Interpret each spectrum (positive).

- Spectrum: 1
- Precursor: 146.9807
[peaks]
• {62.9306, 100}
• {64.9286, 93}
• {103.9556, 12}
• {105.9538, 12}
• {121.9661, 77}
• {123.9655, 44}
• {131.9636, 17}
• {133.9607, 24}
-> Likely inorganic or metal-containing ion. It comes off at 716 s.

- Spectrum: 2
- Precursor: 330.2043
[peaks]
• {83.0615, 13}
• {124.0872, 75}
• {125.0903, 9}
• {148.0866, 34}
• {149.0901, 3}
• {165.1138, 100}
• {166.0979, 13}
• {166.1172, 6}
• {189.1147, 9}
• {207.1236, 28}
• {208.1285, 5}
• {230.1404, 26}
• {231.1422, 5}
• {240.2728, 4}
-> Fragments with one fitting formula: 166.0979 C8H12N3O+, 124.0872 C6H10N3+, 83.0615 C4H7N2+. Formula: undetermined. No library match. It comes off at 730 s.

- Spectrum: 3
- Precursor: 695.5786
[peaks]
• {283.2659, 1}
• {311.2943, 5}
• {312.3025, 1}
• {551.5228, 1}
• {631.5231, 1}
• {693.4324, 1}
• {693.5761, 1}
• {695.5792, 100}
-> Candidate ion formulas, none certain: C49H75O2+ (score 0.13, explains 65%). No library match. It comes off at 721 s.

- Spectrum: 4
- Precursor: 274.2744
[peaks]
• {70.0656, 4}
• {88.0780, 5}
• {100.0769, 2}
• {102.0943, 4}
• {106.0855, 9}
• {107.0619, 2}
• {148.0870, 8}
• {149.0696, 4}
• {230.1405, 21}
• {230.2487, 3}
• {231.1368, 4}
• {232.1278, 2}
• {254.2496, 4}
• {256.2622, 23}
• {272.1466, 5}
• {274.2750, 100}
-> Composition C16H36NO2+; not identified further. This scan alone may not settle the call. It comes off at 728 s.

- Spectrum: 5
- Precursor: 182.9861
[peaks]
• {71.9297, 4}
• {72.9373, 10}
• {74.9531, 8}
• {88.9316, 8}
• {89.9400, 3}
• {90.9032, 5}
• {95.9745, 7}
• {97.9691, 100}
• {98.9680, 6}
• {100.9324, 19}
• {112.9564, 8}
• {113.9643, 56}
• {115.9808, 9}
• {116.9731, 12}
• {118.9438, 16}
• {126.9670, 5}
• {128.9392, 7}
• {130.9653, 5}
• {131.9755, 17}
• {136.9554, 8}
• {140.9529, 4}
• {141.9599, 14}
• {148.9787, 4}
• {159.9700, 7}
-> Likely inorganic or metal-containing ion. It comes off at 748 s.

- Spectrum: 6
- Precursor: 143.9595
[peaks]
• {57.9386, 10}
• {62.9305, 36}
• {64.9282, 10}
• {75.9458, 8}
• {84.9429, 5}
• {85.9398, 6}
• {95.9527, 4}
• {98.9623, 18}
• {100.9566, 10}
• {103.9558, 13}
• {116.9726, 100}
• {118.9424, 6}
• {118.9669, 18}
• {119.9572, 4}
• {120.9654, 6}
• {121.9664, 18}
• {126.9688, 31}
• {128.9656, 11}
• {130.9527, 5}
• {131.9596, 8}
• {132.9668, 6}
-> Likely inorganic or metal-containing ion. It comes off at 732 s.

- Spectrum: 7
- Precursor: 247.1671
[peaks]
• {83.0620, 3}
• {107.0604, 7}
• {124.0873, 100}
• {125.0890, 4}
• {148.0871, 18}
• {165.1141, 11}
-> Ion formula probably C12H19N6+. It comes off at 728 s.
Annotated peaks: m/z 165.1141 C8H13N4+ | m/z 148.0871 C8H10N3+ | m/z 124.0873 C6H10N3+ | m/z 107.0604 C6H7N2+

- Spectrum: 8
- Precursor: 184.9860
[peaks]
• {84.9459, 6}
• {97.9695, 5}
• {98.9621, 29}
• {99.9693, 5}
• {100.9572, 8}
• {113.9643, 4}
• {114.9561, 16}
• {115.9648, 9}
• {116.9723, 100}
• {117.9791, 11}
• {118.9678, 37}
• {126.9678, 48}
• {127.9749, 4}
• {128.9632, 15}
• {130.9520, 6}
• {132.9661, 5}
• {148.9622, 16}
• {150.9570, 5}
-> Likely inorganic or metal-containing ion. It comes off at 733 s.

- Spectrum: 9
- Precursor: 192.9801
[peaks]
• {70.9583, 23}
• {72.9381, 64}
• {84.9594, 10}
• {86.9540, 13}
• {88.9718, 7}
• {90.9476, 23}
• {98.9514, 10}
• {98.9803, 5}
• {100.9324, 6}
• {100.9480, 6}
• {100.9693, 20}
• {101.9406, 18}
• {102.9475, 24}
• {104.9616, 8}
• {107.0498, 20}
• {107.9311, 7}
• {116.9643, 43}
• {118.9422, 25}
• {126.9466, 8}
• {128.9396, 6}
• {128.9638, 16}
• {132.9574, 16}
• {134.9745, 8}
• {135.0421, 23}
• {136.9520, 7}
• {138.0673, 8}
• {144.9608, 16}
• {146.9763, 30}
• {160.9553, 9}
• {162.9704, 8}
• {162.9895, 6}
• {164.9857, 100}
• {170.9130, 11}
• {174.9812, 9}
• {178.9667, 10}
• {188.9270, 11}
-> Likely inorganic or metal-containing ion. It comes off at 750 s.

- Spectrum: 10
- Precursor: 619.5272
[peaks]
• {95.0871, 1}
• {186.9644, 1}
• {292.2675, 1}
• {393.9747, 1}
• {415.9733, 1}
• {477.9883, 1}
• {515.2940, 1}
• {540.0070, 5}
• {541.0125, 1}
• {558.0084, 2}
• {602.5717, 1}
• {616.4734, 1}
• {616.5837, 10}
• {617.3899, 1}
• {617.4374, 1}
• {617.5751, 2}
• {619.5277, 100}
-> Likely inorganic or metal-containing ion. This scan alone may not settle the call. It comes off at 723 s.

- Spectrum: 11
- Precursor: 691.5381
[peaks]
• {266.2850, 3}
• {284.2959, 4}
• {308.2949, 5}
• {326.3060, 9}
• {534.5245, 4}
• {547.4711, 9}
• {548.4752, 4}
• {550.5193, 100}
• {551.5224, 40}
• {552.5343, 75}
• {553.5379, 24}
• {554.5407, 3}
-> Ion formula probably C37H76N2O7P+. It comes off at 729 s.
Annotated peaks: m/z 552.5343 C35H70NO3+ | m/z 550.5193 C35H68NO3+ | m/z 326.3060 C20H40NO2+ | m/z 308.2949 C20H38NO+

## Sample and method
Sample origin: Homo sapiens
Mass spectrometer: maXis
Study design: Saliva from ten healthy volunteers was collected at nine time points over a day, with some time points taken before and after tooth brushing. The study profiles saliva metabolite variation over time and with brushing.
Treatment: before tooth brushing
Extract: methanol
Time: time point 1
Material: saliva
Data set: SEED - Saliva Metabolomics
